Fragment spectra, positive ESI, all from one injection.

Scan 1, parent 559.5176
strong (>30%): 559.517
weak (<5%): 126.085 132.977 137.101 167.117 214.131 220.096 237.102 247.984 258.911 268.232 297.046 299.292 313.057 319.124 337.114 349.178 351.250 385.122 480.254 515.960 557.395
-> Ion formula probably C34H68N2NaO2+. This ion alone may not settle the call. Observed at 620 s.

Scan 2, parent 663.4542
strong (>30%): 495.265 551.327 607.391 663.457
medium (5-30%): 327.077 383.143 384.144 439.203 440.210 495.224 496.269 552.335 608.393
weak (<5%): 251.052 328.081 363.170 385.149 497.268 609.372 659.976 660.195 660.467
-> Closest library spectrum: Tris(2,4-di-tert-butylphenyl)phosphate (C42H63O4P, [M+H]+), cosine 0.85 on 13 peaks; too weak to name it. No confident formula. Losses from the precursor: C4H8 to 607.391. Observed at 602 s.

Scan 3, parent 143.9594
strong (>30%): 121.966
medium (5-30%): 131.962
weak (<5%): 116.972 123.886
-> Reads as inorganic or metal-containing ion. This scan alone may not settle the call. Estimated probability 0.75. Observed at 616 s.

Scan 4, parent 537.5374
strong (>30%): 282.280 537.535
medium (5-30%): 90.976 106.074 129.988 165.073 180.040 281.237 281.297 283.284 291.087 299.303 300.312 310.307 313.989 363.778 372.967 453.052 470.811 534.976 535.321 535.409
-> Ion formula probably C34H69N2O2+. This scan alone may not settle the call. Observed at 620 s.

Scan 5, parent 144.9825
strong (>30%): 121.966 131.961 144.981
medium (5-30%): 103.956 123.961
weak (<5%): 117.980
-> Reads as inorganic or metal-containing ion. Estimated probability 0.80. Observed at 623 s.

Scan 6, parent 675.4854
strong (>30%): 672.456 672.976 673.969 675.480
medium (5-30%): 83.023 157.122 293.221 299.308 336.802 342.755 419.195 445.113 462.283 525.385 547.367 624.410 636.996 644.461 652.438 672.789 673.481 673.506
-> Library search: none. No confident formula. Low-mass fragments fit 157.122 C9H17O2+, 83.023 C3H3N2O+. Observed at 612 s.

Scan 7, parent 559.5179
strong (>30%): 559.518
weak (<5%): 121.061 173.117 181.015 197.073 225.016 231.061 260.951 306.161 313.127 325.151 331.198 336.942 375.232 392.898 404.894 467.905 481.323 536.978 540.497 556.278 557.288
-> Ion formula probably C34H68N2NaO2+. This ion alone may not settle the call. Observed at 619 s.

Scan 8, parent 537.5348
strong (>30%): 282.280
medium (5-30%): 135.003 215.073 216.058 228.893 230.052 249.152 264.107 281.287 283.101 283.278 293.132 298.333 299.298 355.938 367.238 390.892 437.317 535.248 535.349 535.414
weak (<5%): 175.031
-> C34H69N2O2+; most likely C34H68N2O2 as [M+H]+. No structure assigned. Observed at 619 s.

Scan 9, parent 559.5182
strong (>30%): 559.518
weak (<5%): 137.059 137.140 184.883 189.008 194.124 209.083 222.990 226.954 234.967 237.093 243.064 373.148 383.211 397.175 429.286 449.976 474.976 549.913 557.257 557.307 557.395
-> Ion formula probably C34H68N2NaO2+. This ion alone may not settle the call. Observed at 618 s.

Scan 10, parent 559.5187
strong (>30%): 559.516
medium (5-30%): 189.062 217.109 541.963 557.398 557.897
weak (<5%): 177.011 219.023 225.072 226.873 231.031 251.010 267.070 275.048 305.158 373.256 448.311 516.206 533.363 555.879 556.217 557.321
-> Ion formula probably C34H68N2NaO2+. This ion alone may not settle the call. Observed at 617 s.
